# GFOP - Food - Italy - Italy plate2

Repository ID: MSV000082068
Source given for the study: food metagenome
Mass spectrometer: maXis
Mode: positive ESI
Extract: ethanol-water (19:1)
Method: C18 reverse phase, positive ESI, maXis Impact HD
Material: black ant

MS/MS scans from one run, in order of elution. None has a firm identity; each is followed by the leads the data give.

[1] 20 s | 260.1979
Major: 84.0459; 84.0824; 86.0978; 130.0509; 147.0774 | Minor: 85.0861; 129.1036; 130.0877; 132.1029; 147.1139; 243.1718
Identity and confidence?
[M+H]+ of C12H25N3O3; probably H-Lys-Leu-OH, CC(C)CC(NC(=O)C(N)CCCCN)C(=O)O or a near isomer. Class: Carboxylic acids and derivatives.
Possible structures for C12H25N3O3 [M+H]+ (probability): Lysyl-Isoleucine, CCC(C)C(NC(=O)C(N)CCCCN)C(=O)O: 9%; isoleucyl-lysine, CCC(C)C(N)C(=O)NC(CCCCN)C(=O)O: 5%; H-Lys-Leu-OH, CC(C)CC(NC(=O)C(N)CCCCN)C(=O)O: 5%; 6-amino-2-(2-aminohexanoylamino)hexanoic acid, CCCCC(N)C(=O)NC(CCCCN)C(=O)O: 3%; not listed: 78%
Peak assignments: 243.1718: C12H23N2O3+ (loss of NH3); 147.1139: C6H15N2O2+; 147.0774: C5H11N2O3+; 132.1029: C6H14NO2+; 130.0877: C6H12NO2+; 130.0509: C5H8NO3+; 129.1036: C6H13N2O+; 86.0978: C5H12N+; 84.0824: C5H10N+; 84.0459: C4H6NO+

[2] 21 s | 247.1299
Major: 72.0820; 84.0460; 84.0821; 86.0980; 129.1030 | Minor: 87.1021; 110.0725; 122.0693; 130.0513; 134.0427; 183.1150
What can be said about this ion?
Low-mass fragments fit 130.0513 C5H8NO3+, 84.0821 C5H10N+, 72.0820 C4H10N+. Formula: undetermined. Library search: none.

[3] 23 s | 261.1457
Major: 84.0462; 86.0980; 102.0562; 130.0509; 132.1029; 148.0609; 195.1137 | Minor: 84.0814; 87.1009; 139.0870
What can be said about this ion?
[M+H]+ of C11H20N2O5; probably Leu-Glu, CC(C)CC(N)C(=O)NC(CCC(=O)O)C(=O)O or a near isomer. Class: Carboxylic acids and derivatives.
Possible structures for C11H20N2O5 [M+H]+ (probability): Leu-Glu, CC(C)CC(N)C(=O)NC(CCC(=O)O)C(=O)O: 84%; not listed: 16%
Peak assignments: 195.1137: C10H15N2O2+ (loss of CH6O3); 148.0609: C5H10NO4+; 139.0870: C7H11N2O+; 132.1029: C6H14NO2+; 130.0509: C5H8NO3+; 102.0562: C4H8NO2+; 86.0980: C5H12N+; 84.0814: C5H10N+

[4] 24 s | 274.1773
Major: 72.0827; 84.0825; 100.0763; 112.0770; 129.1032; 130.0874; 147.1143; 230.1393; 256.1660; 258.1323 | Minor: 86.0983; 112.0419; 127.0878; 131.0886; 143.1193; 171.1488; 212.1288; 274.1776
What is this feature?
Ion formula probably C12H24N3O4+.
Peak assignments: 274.1776: C12H24N3O4+ precursor; 230.1393: C11H20NO4+ (loss of CH4N2); 212.1288: C11H18NO3+ (loss of CH6N2O); 147.1143: C6H15N2O2+; 143.1193: C7H15N2O+; 130.0874: C6H12NO2+; 129.1032: C6H13N2O+; 127.0878: C6H11N2O+; 112.0770: C6H10NO+; 100.0763: C5H10NO+

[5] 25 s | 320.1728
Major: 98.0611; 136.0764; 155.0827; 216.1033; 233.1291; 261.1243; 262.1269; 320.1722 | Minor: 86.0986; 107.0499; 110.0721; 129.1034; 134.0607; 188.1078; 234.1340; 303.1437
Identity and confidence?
[M+H]+ of C15H21N5O3; a weak lead is N=C(N)NCCCC1NC(=O)C(Cc2ccc(O)cc2)NC1=O or something close to it.
Possible structures for C15H21N5O3 [M+H]+ (probability): N=C(N)NCCCC1NC(=O)C(Cc2ccc(O)cc2)NC1=O: 61%; not listed: 39%
Peak assignments: 320.1722: C15H22N5O3+ precursor; 261.1243: C14H17N2O3+ (loss of CH5N3); 216.1033: C13H14NO2+; 188.1078: C12H14NO+; 155.0827: C7H11N2O2+; 136.0764: C8H10NO+; 134.0607: C8H8NO+; 129.1034: C6H13N2O+; 110.0721: C5H8N3+; 107.0499: C7H7O+; 98.0611: C5H8NO+

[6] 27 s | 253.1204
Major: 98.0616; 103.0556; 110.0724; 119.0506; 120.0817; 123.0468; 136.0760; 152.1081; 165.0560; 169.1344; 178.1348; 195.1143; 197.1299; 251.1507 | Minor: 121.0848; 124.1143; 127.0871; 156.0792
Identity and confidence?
Low-mass fragments fit 152.1081 C9H14NO+, 120.0817 C8H10N+, 103.0556 C8H7+, 98.0616 C5H8NO+. Commonly read as 120.0817 (phenylalanine immonium), though other structures fit. Formula: undetermined. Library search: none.

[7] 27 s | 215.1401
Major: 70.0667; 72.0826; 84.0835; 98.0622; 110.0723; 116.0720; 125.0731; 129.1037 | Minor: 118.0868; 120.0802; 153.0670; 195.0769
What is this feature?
Low-mass fragments fit 129.1037 C6H13N2O+, 116.0720 C5H10NO2+. Formula: undetermined. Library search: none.

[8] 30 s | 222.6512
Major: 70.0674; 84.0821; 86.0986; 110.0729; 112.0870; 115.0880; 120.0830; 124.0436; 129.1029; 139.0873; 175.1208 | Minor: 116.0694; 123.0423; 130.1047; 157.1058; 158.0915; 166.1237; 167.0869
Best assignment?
Formula: undetermined. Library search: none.

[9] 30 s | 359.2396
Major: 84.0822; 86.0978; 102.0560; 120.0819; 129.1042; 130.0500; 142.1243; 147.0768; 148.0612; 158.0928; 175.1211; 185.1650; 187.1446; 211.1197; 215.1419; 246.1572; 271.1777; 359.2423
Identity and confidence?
Low-mass fragments fit 158.0928 C6H12N3O2+, 147.0768 C5H11N2O3+, 142.1243 C8H16NO+, 130.0500 C5H8NO3+, 120.0819 C8H10N+, 102.0560 C4H8NO2+, 86.0978 C5H12N+. Commonly read as 120.0819 (phenylalanine immonium), 86.0978 (leucine or isoleucine immonium), though other structures fit. Formula: undetermined. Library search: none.

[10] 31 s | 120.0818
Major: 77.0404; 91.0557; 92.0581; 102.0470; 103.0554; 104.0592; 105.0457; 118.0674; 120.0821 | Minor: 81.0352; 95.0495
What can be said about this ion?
Neutral losses: NH3 to 103.0554. Low-mass fragments fit 103.0554 C8H7+, 91.0557 C7H7+. Commonly read as 91.0557 (benzyl or tropylium), though other structures fit. Formula: undetermined. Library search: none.

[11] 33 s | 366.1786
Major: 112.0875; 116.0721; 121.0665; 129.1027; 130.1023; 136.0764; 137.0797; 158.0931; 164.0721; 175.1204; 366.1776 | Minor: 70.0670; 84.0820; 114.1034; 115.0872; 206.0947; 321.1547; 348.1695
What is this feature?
C16H24N5O5+; most likely C16H23N5O5 as [M+H]+. No structure assigned. Class: Carboxylic acids and derivatives.
Peak assignments: 366.1776: C16H24N5O5+ precursor; 348.1695: C16H22N5O4+ (loss of H2O); 206.0947: C10H12N3O2+; 175.1204: C6H15N4O2+; 164.0721: C9H10NO2+; 158.0931: C6H12N3O2+; 136.0764: C8H10NO+; 129.1027: C6H13N2O+; 121.0665: C8H9O+; 116.0721: C5H10NO2+; 115.0872: C5H11N2O+; 114.1034: C5H12N3+; 112.0875: C5H10N3+; 84.0820: C5H10N+

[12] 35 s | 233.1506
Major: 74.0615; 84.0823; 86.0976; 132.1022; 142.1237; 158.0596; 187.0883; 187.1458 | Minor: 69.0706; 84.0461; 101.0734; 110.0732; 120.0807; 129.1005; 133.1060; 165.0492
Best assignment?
Ion formula probably C10H21N2O4+. This spectrum alone may not be enough to confirm it.
Possible structures for C10H20N2O4 [M+H]+ (probability): Thr-Ile, CCC(C)C(NC(=O)C(N)C(C)O)C(=O)O: 8%; Threonylleucine, CC(C)CC(NC(=O)C(N)C(C)O)C(=O)O: 3%; not listed: 89%
Peak assignments: 187.1458: C9H19N2O2+ (loss of CH2O2); 142.1237: C8H16NO+ (loss of C2H5NO3); 132.1022: C6H14NO2+; 86.0976: C5H12N+; 84.0823: C5H10N+; 74.0615: C3H8NO+; 69.0706: C5H9+

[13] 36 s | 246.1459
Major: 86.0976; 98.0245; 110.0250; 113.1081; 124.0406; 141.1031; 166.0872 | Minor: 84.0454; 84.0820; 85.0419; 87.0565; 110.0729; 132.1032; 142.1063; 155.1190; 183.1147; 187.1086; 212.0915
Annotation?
[M+H]+ of C10H19N3O4; a weak lead is Asn-Leu, CC(C)CC(NC(=O)C(N)CC(N)=O)C(=O)O or something close to it. Class: Carboxylic acids and derivatives.
Possible structures for C10H19N3O4 [M+H]+ (probability): Asn-Leu, CC(C)CC(NC(=O)C(N)CC(N)=O)C(=O)O: 64%; Asparaginyl-Isoleucine, CCC(C)C(NC(=O)C(N)CC(N)=O)C(=O)O: 4%; not listed: 32%
Peak assignments: 187.1086: C8H15N2O3+ (loss of C2H5NO); 183.1147: C9H15N2O2+ (loss of CH5NO2); 166.0872: C9H12NO2+ (loss of CH8N2O2); 155.1190: C8H15N2O+ (loss of C2H5NO3); 141.1031: C7H13N2O+; 132.1032: C6H14NO2+; 124.0406: C6H6NO2+; 113.1081: C6H13N2+; 110.0729: C5H8N3+; 110.0250: C5H4NO2+; 98.0245: C4H4NO2+; 87.0565: C3H7N2O+; 86.0976: C5H12N+; 84.0820: C5H10N+; 84.0454: C4H6NO+

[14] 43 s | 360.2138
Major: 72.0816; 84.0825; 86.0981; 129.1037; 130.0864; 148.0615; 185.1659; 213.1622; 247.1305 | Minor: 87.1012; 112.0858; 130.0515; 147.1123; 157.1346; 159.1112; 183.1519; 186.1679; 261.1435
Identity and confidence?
Ion formula C16H30N3O6+; adduct and structure open. Class: Polypeptides.
Peak assignments: 247.1305: C10H19N2O5+; 213.1622: C11H21N2O2+; 185.1659: C10H21N2O+; 157.1346: C8H17N2O+; 148.0615: C5H10NO4+; 130.0864: C6H12NO2+; 130.0515: C5H8NO3+; 129.1037: C6H13N2O+; 72.0816: C4H10N+

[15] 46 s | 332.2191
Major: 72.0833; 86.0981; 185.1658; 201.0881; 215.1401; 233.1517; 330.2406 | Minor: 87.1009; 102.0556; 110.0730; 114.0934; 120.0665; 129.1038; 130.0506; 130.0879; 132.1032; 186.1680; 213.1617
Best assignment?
C15H30N3O5+; most likely C15H29N3O5 as [M+H]+. No structure assigned. Some main peaks are unassigned, so the spectrum may be mixed.

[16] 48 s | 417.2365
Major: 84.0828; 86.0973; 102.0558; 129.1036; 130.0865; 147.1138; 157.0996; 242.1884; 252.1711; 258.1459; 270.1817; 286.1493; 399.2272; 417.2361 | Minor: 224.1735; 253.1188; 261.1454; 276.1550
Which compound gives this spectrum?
Neutral losses: H2O to 399.2272. Low-mass fragments fit 147.1138 C6H15N2O2+, 129.1036 C6H13N2O+, 102.0558 C4H8NO2+, 86.0973 C5H12N+. Commonly read as 86.0973 (leucine or isoleucine immonium), though other structures fit. Formula: undetermined. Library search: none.

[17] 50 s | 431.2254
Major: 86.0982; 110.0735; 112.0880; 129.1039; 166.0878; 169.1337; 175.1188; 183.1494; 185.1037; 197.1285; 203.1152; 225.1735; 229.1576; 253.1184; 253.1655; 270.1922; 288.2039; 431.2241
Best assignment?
Low-mass fragments fit 129.1039 C6H13N2O+. Formula: undetermined. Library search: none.

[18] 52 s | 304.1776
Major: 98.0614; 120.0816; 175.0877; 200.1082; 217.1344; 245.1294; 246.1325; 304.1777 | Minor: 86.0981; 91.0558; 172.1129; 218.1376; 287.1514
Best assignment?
[M+H]+ of C15H21N5O2; probably N=C(N)NCCCC1NC(=O)C(Cc2ccccc2)NC1=O or a near isomer. Class: Carboxylic acids and derivatives.
Possible structures for C15H21N5O2 [M+H]+ (probability): N=C(N)NCCCC1NC(=O)C(Cc2ccccc2)NC1=O: 79%; not listed: 21%
Peak assignments: 304.1777: C15H22N5O2+ precursor; 287.1514: C15H19N4O2+ (loss of NH3); 245.1294: C14H17N2O2+ (loss of CH5N3); 217.1344: C13H17N2O+ (loss of C2H5N3O); 200.1082: C13H14NO+; 175.0877: C10H11N2O+; 172.1129: C12H14N+; 120.0816: C8H10N+; 98.0614: C5H8NO+; 91.0558: C7H7+

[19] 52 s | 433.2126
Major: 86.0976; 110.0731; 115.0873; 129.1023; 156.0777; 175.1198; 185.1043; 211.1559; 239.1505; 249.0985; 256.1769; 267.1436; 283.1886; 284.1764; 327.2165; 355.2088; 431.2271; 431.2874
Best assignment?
Low-mass fragments fit 156.0777 C6H10N3O2+, 115.0873 C5H11N2O+, 86.0976 C5H12N+. Formula: undetermined. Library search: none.

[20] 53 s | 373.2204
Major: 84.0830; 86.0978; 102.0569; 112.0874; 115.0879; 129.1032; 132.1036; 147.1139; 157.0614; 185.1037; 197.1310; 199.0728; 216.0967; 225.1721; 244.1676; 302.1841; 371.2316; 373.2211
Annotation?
Low-mass fragments fit 157.0614 C6H9N2O3+, 147.1139 C6H15N2O2+, 132.1036 C6H14NO2+, 129.1032 C6H13N2O+, 115.0879 C5H11N2O+, 112.0874 C5H10N3+, 86.0978 C5H12N+. Commonly read as 86.0978 (leucine or isoleucine immonium), though other structures fit. Tentative formulas, best first: C15H29N6O5+ 0.13. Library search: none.

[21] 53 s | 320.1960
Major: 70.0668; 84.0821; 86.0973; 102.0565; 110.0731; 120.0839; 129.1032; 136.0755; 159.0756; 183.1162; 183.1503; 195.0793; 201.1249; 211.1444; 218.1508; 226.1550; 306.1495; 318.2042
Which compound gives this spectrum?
Low-mass fragments fit 129.1032 C6H13N2O+, 102.0565 C4H8NO2+, 86.0973 C5H12N+, 84.0821 C5H10N+. Commonly read as 86.0973 (leucine or isoleucine immonium), 84.0821 (lysine or pipecolate immonium), though other structures fit. Formula: undetermined. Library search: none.

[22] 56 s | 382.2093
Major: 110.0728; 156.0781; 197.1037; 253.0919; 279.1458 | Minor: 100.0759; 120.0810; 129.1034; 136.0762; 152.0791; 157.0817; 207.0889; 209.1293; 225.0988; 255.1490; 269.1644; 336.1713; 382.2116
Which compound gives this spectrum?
Ion formula probably C17H28N5O5+.
Peak assignments: 382.2116: C17H28N5O5+ precursor; 279.1458: C13H19N4O3+; 225.0988: C9H13N4O3+; 209.1293: C11H17N2O2+; 207.0889: C9H11N4O2+; 156.0781: C6H10N3O2+; 136.0762: C8H10NO+; 129.1034: C6H13N2O+; 120.0810: C8H10N+; 110.0728: C5H8N3+; 100.0759: C5H10NO+

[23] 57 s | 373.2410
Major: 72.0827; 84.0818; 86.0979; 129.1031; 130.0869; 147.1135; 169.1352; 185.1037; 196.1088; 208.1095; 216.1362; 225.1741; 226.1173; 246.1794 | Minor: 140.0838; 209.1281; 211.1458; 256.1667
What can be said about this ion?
Low-mass fragments fit 169.1352 C9H17N2O+, 147.1135 C6H15N2O2+, 129.1031 C6H13N2O+, 84.0818 C5H10N+. Commonly read as 84.0818 (lysine or pipecolate immonium), though other structures fit. Formula: undetermined. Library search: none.

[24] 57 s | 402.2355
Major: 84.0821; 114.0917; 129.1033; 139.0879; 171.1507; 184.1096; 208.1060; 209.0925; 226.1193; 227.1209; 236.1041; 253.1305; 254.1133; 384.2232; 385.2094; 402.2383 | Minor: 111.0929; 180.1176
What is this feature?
Ion formula probably C17H32N5O6+.
Peak assignments: 402.2383: C17H32N5O6+ precursor; 385.2094: C17H29N4O6+ (loss of NH3); 253.1305: C11H17N4O3+; 226.1193: C10H16N3O3+; 209.0925: C8H11N5O2+•; 208.1060: C5H14N5O4+; 184.1096: C8H14N3O2+; 171.1507: C9H19N2O+; 139.0879: C7H11N2O+; 129.1033: C6H13N2O+; 114.0917: C6H12NO+; 111.0929: C6H11N2+; 84.0821: C5H10N+

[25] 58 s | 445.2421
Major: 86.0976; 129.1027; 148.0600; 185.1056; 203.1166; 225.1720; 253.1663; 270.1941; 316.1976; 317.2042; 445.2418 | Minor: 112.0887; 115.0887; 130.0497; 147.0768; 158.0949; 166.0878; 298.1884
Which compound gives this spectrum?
Low-mass fragments fit 147.0768 C5H11N2O3+, 86.0976 C5H12N+. Commonly read as 86.0976 (leucine or isoleucine immonium), though other structures fit. Formula: undetermined. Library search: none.
